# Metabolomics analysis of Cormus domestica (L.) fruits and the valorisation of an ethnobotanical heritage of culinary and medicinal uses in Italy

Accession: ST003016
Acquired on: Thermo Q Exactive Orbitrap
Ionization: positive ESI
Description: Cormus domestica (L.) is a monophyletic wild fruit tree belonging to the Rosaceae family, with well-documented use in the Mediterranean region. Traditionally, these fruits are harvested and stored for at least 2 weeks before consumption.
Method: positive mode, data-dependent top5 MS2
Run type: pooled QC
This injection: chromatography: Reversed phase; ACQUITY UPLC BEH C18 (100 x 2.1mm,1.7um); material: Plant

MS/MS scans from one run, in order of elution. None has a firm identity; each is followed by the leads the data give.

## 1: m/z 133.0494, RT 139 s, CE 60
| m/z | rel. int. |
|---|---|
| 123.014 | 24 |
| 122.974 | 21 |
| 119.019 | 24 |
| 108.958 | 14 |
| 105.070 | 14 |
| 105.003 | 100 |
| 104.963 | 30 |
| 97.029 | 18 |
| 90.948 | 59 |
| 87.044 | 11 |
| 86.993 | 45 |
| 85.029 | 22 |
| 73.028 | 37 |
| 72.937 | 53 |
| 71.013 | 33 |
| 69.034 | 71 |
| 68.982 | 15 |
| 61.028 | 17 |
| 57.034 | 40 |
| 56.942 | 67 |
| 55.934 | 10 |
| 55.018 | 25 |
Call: Composition C5H9O4+; not identified further. Some main peaks are unassigned, so the spectrum may be mixed. The spectrum may be mixed.

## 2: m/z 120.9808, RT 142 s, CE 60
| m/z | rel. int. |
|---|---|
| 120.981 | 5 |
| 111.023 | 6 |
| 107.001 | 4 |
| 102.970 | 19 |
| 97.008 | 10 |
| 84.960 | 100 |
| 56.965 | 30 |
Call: Reads as calcium adduct ion (CaCH5O4+). Estimated probability 0.56. The spectrum may be mixed.

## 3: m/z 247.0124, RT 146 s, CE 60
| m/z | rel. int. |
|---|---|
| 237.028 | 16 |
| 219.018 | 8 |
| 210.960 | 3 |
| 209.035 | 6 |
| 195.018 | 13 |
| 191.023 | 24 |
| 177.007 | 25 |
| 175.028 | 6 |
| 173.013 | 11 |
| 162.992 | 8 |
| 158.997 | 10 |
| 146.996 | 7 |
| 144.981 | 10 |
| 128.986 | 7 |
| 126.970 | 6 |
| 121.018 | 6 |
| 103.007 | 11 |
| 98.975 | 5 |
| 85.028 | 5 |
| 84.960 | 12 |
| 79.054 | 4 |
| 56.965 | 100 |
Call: Reads as calcium adduct ion (CaC7H11O7+). Estimated probability 0.94.

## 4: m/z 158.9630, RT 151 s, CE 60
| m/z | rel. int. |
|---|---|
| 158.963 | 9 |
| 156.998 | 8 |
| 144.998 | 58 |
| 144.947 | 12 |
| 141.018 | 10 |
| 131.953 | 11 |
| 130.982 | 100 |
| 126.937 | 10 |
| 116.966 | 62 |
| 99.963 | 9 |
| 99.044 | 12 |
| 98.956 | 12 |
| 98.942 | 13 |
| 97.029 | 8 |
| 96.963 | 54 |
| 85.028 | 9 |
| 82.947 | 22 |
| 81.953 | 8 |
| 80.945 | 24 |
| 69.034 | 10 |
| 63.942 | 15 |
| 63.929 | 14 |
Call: Likely inorganic or metal-containing ion. Estimated probability 0.80. The spectrum may be mixed.

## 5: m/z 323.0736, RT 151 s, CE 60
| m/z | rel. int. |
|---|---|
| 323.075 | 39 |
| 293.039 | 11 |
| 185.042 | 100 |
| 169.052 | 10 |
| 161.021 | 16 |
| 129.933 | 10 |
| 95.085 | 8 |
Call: Best ion formula, uncertain: C13H16NaO8+. Estimated probability 0.59.
Structure candidates for C13H16O8 [M+Na]+, most likely first: 1-(4-Hydroxybenzoyl)glucose, O=C(OC1OC(CO)C(O)C(O)C1O)c1ccc(O)cc1, p=11% | Benzoic acid + 1O, O-Hex, O=C(O)c1ccccc1OC1OC(CO)C(O)C(O)C1O, p=3% | not listed, p=86%
Peak assignments: m/z 323.075 precursor | m/z 185.042 C6H10NaO5+ | m/z 161.021 C7H6NaO3+ | m/z 95.085 C7H11+

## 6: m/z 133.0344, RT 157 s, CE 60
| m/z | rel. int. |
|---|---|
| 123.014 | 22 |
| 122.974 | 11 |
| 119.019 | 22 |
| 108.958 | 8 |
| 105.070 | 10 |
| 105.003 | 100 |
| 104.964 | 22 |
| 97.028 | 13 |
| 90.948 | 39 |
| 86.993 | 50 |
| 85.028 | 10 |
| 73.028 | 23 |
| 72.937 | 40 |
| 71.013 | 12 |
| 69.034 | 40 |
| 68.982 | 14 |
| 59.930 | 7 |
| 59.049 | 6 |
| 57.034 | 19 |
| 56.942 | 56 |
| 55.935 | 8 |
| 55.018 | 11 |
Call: Reads as magnesium adduct ion (MgC3H9O4+). Estimated probability 0.83. The spectrum may be mixed.

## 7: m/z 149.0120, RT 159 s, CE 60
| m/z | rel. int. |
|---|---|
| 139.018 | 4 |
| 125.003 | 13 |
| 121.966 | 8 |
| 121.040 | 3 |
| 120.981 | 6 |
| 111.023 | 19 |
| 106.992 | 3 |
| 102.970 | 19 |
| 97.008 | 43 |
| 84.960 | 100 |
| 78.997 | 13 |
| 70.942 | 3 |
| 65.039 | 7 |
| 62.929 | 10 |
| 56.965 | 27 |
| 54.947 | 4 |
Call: Reads as calcium adduct ion (CaC3H9O4+). Estimated probability 0.54. The spectrum may be mixed.

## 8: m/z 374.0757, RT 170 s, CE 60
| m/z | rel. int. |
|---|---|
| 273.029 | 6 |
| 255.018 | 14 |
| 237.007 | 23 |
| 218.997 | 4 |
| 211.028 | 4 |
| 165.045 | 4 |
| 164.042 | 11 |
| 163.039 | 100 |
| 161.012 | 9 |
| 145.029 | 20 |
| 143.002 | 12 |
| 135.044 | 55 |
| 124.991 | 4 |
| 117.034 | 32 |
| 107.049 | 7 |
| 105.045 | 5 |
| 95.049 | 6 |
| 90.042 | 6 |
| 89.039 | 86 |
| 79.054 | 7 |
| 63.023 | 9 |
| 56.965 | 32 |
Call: Low-mass fragments fit 107.049 C7H7O+, 105.045 C6H5N2+, 95.049 C6H7O+, 89.039 C7H5+, 79.054 C6H7+, 63.023 C5H3+.

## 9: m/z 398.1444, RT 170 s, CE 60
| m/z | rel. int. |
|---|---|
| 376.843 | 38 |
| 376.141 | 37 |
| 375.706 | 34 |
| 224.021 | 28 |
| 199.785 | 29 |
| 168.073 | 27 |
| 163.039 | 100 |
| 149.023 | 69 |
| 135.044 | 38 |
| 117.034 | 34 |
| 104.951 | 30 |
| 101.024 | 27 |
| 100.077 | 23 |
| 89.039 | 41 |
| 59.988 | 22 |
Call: Best ion formula, uncertain: C18H24NO9+. Estimated probability 0.65.
Peak assignments: m/z 163.039 C9H7O3+ | m/z 149.023 C8H5O3+ | m/z 135.044 C8H7O2+ | m/z 117.034 C8H5O+ | m/z 101.024 C4H5O3+ | m/z 89.039 C7H5+

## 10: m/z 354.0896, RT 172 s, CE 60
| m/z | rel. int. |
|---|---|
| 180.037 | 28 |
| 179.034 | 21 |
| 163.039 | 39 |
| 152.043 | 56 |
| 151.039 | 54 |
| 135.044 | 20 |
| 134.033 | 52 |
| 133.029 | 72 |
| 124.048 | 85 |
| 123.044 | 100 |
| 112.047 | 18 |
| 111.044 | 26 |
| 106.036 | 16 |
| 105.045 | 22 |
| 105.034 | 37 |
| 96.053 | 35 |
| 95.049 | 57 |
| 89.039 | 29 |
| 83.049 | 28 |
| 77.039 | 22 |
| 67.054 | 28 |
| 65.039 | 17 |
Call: Tentatively Chlorogenoquinone (Not validated), O=C(C=CC1=CC(=O)C(=O)C=C1)OC1CC(O)(C(=O)O)CC(O)C1O or a related isomer (C16H16O9, [M+H]+). What was isolated is the M+1 isotope of that ion. Estimated probability 0.53.

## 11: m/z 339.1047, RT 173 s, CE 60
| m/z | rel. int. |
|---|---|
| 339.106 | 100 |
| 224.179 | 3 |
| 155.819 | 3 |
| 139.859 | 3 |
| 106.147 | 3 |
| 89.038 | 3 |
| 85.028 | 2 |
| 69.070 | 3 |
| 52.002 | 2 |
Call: Best ion formula, uncertain: C14H20NaO8+. This scan alone may not settle the call.

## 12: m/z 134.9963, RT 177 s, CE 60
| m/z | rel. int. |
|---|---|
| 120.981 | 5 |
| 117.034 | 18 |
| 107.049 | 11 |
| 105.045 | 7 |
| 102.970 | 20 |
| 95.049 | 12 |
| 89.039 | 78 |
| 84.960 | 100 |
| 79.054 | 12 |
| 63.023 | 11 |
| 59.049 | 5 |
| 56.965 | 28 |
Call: Reads as calcium adduct ion (CaC2H7O4+). This scan alone may not settle the call. Estimated probability 0.76. The spectrum may be mixed.

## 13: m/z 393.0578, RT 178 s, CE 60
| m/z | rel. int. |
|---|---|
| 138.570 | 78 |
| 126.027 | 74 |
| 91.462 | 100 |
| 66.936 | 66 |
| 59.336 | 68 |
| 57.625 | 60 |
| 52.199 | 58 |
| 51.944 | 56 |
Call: Composition C16H18KO9+; not identified further. This ion alone may not settle the call. Some main peaks are unassigned, so the spectrum may be mixed.

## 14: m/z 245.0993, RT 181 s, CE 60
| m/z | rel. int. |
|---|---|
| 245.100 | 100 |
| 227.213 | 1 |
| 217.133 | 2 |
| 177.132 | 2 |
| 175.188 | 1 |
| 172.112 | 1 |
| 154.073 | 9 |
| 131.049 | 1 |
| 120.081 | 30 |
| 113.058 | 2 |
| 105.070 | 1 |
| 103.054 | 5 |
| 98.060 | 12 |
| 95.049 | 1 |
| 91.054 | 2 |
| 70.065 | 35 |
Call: Low-mass fragments fit 120.081 C8H10N+, 103.054 C8H7+, 98.060 C5H8NO+, 91.054 C7H7+, 70.065 C4H8N+.

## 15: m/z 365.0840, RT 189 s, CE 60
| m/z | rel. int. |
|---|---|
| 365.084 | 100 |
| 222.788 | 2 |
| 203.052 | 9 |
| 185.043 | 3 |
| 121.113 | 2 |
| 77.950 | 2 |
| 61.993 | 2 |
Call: Best ion formula, uncertain: C15H18NaO9+. Estimated probability 0.71.
Structure candidates for C15H18O9 [M+Na]+, most likely first: Caffeic acid 3-glucoside, O=C(O)C=Cc1ccc(O)c(OC2OC(CO)C(O)C(O)C2O)c1, p=11% | not listed, p=89%
Peak assignments: m/z 365.084 precursor | m/z 203.052 C6H12NaO6+ | m/z 185.043 C6H10NaO5+

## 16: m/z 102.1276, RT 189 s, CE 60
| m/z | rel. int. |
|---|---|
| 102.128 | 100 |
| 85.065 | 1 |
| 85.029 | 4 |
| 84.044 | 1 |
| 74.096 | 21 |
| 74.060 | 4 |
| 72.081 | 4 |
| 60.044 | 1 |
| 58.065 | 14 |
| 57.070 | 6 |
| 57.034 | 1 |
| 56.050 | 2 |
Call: Tentatively Triethylamine, CCN(CC)CC (C6H15N, [M+H]+). Likely class: Organonitrogen compounds. Estimated probability 0.60.
Structure candidates for C6H15N [M+H]+, most likely first: Triethylamine, CCN(CC)CC, p=60% | not listed, p=40%
Peak assignments: m/z 102.128 precursor | m/z 74.096 C4H12N+ | m/z 72.081 C4H10N+ | m/z 58.065 C3H8N+ | m/z 57.070 C4H9+

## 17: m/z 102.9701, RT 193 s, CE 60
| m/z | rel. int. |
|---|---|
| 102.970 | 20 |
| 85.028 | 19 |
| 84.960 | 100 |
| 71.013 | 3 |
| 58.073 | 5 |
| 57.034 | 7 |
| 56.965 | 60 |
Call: Likely inorganic or metal-containing ion. Estimated probability 0.80.

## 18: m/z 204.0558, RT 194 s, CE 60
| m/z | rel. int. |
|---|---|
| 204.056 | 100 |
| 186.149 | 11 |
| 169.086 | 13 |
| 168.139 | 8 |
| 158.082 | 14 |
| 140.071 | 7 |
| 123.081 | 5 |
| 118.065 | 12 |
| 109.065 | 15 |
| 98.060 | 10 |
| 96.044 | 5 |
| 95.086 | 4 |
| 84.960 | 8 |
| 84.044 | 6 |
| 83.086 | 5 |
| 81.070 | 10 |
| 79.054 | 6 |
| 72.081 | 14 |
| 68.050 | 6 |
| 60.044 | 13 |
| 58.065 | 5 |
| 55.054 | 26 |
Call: Best ion formula, uncertain: C6H12NaO6+. What was isolated is the M+1 isotope of that ion.

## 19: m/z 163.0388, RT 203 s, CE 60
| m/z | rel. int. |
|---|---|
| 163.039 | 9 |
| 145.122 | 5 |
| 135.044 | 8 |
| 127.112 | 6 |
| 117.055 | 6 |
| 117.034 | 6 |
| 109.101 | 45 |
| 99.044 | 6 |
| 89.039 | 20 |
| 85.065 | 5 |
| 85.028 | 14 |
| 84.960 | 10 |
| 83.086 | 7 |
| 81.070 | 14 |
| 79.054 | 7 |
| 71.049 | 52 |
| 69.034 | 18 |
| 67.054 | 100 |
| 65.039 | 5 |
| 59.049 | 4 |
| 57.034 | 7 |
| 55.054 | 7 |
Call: Best ion formula, uncertain: C9H7O3+. The spectrum may be mixed.

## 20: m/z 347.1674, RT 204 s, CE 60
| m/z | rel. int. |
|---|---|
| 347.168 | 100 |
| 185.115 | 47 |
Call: Best ion formula, uncertain: C14H28NaO8+. Estimated probability 0.86.
Peak assignments: m/z 347.168 precursor | m/z 185.115 C8H18NaO3+

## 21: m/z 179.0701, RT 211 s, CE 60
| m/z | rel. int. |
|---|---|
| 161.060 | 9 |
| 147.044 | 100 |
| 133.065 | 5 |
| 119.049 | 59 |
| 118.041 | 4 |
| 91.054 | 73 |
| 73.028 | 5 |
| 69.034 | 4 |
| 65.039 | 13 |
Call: Tentatively Methyl 4-hydroxycinnamate, COC(=O)C=Cc1ccc(O)cc1 (C10H10O3, [M+H]+). Estimated probability 0.67.
Structure candidates for C10H10O3 [M+H]+, most likely first: Methyl 4-hydroxycinnamate, COC(=O)C=Cc1ccc(O)cc1, p=67% | not listed, p=33%
Peak assignments: m/z 161.060 C10H9O2+ | m/z 147.044 C9H7O2+ | m/z 133.065 C9H9O+ | m/z 119.049 C8H7O+ | m/z 91.054 C7H7+ | m/z 73.028 C3H5O2+ | m/z 65.039 C5H5+

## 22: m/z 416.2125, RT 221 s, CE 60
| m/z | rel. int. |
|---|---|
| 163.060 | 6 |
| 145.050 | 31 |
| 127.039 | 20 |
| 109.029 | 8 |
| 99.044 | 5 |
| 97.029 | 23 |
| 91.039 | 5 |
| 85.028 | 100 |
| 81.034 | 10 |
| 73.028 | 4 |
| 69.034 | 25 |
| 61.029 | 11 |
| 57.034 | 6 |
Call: Tentatively CCCCOC1OC(CO)C(OC2OC(CO)C(O)C(O)C2O)C(O)C1O or a related isomer (C16H30O11, [M+NH4]+). Estimated probability 0.52.
Structure candidates for C16H30O11 [M+NH4]+, most likely first: CCCCOC1OC(CO)C(OC2OC(CO)C(O)C(O)C2O)C(O)C1O, p=34% | not listed, p=66%
Peak assignments: m/z 163.060 C6H11O5+ | m/z 145.050 C6H9O4+ | m/z 127.039 C6H7O3+ | m/z 109.029 C6H5O2+ | m/z 99.044 C5H7O2+ | m/z 97.029 C5H5O2+ | m/z 91.039 C3H7O3+ | m/z 85.028 C4H5O2+ | m/z 81.034 C5H5O+ | m/z 73.028 C3H5O2+ | m/z 69.034 C4H5O+ | m/z 61.029 C2H5O2+ | m/z 57.034 C3H5O+
